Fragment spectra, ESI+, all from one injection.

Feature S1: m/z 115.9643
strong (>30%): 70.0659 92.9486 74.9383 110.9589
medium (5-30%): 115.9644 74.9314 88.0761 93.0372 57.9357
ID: Likely inorganic or metal-containing ion. Estimated probability 0.80. Retention 378 s.

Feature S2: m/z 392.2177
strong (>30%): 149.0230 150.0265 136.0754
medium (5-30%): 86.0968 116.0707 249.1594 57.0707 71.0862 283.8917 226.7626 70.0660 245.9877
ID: [M+H]+ of C20H29N3O5; a weak lead is Leu-Tyr-Pro, CC(C)CC(N)C(=O)NC(Cc1ccc(O)cc1)C(=O)N1CCCC1C(=O)O or something close to it. Likely class: Carboxylic acids and derivatives. Estimated probability 0.51. Retention 442 s.
Peak assignments: m/z 149.0230 C8H5O3+; m/z 136.0754 C8H10NO+; m/z 116.0707 C5H10NO2+; m/z 86.0968 C5H12N+; m/z 71.0862 C5H11+; m/z 70.0660 C4H8N+; m/z 57.0707 C4H9+

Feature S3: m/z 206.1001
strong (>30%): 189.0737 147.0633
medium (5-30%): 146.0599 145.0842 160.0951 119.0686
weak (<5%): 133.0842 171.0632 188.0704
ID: Composition C11H13N2O2+; not identified further. The selected precursor is its M+1 isotope peak. Retention 344 s.

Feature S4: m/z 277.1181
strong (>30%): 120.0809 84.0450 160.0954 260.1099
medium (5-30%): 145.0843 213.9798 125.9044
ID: Ion formula probably C14H17N2O4+. Likely class: Carboxylic acids and derivatives. Estimated probability 0.72. Retention 363 s.
Peak assignments: m/z 120.0809 C8H10N+; m/z 84.0450 C4H6NO+

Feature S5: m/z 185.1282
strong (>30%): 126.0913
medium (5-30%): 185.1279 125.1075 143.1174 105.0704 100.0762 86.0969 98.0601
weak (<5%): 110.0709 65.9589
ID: Likely N-[3-(2-oxopyrrolidin-1-yl)propyl]acetamide, CC(=O)NCCCN1CCCC1=O (C9H16N2O2, [M+H]+). Likely class: Pyrrolidines. Estimated probability 0.75. Retention 340 s.
Peak assignments: m/z 185.1279 precursor; m/z 143.1174 C7H15N2O+; m/z 126.0913 C7H12NO+; m/z 125.1075 C7H13N2+; m/z 105.0704 C8H9+; m/z 100.0762 C5H10NO+; m/z 98.0601 C5H8NO+; m/z 86.0969 C5H12N+
Chance of each structure for C9H16N2O2 [M+H]+: N-[3-(2-oxopyrrolidin-1-yl)propyl]acetamide, CC(=O)NCCCN1CCCC1=O: 0.75; not listed: 0.25

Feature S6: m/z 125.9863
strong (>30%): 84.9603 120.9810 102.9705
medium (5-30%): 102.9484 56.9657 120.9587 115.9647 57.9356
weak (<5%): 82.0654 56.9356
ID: Likely inorganic or metal-containing ion. Estimated probability 0.80. Retention 378 s.

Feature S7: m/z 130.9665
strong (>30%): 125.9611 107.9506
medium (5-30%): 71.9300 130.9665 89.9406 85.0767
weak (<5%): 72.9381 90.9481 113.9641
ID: Likely inorganic or metal-containing ion. Estimated probability 0.80. Retention 431 s.

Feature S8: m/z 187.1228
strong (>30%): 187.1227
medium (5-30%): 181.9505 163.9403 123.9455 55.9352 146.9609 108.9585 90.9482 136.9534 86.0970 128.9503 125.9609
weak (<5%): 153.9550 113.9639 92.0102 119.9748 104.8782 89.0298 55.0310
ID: Composition C12H15N2+; not identified further. This scan alone may not settle the call. Retention 362 s.

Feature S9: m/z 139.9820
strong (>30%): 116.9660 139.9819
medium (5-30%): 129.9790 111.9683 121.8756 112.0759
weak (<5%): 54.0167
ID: Likely inorganic or metal-containing ion. Estimated probability 0.65. Retention 438 s.

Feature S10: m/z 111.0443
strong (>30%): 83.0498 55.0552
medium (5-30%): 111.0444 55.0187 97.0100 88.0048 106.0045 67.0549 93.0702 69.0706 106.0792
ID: Mass differences fit CO to 83.0498. Low-mass fragments fit 83.0498 C5H7O+. No formula scored well. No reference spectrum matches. Retention 330 s.

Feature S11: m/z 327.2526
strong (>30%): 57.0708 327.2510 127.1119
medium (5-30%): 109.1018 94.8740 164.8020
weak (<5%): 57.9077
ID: Ion formula probably C19H35O4+. Retention 384 s.
Peak assignments: m/z 327.2510 precursor; m/z 127.1119 C8H15O+; m/z 109.1018 C8H13+; m/z 57.0708 C4H9+

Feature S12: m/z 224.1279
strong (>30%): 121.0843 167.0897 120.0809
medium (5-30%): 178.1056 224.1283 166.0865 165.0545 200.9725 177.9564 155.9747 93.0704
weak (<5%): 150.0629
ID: Ion formula probably C12H18NO3+. This spectrum alone may not be enough to confirm it. Some main peaks are unassigned, so the spectrum may be mixed. Retention 341 s.

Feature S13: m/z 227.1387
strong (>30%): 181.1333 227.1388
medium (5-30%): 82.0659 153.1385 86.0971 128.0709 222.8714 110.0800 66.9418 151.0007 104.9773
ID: Ion C11H19N2O3+, likely [M+H]+ of C11H18N2O3; structure open. Likely class: Carboxylic acids and derivatives. Estimated probability 0.88. Retention 369 s.
Peak assignments: m/z 227.1388 precursor; m/z 181.1333 C10H17N2O+; m/z 153.1385 C9H17N2+; m/z 128.0709 C6H10NO2+; m/z 86.0971 C5H12N+; m/z 82.0659 C5H8N+
Chance of each structure for C11H18N2O3 [M+H]+: CC(C)C(NC(=O)C1CCCC=N1)C(=O)O (in silico): 0.18; not listed: 0.82

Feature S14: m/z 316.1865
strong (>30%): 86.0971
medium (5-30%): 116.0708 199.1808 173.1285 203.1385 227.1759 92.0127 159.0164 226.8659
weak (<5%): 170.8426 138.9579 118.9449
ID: [M+H]+ of C14H25N3O5; a weak lead is Ser-Leu-Pro, CC(C)CC(NC(=O)C(N)CO)C(=O)N1CCCC1C(=O)O or something close to it. Likely class: Carboxylic acids and derivatives. Estimated probability 0.52. Retention 409 s.
Peak assignments: m/z 227.1759 C12H23N2O2+; m/z 199.1808 C11H23N2O+; m/z 173.1285 C8H17N2O2+; m/z 116.0708 C5H10NO2+; m/z 86.0971 C5H12N+
Chance of each structure for C14H25N3O5 [M+H]+: Ser-Ile-Pro, CCC(C)C(NC(=O)C(N)CO)C(=O)N1CCCC1C(=O)O: 0.17; Ser-Leu-Pro, CC(C)CC(NC(=O)C(N)CO)C(=O)N1CCCC1C(=O)O: 0.05; Ile-Ser-Pro, CCC(C)C(N)C(=O)NC(CO)C(=O)N1CCCC1C(=O)O: 0.05; not listed: 0.73

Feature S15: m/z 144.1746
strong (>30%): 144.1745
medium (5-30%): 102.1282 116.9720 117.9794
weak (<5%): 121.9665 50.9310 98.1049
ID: [M+H]+ of C9H21N; best candidate, uncertain: Tripropylamine, CCCN(CCC)CCC. Retention 375 s.

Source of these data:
Instrument: Q Exactive
Material: sewage sludge
Method: iterative inclusion list acquisition
Study: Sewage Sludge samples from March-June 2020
